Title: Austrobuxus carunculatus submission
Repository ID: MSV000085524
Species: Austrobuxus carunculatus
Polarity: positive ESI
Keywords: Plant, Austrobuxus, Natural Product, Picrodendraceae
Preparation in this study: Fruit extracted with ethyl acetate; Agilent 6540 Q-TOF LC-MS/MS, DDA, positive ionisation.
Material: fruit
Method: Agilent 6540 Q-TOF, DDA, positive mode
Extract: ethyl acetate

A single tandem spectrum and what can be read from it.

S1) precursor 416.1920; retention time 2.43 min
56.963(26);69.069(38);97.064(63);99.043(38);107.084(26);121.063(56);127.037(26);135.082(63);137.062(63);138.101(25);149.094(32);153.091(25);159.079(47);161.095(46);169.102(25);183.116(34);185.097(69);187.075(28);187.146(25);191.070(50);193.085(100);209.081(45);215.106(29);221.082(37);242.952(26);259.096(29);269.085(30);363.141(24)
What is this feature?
Best ion formula, uncertain: C19H30NO9+. This ion alone may not settle the call.
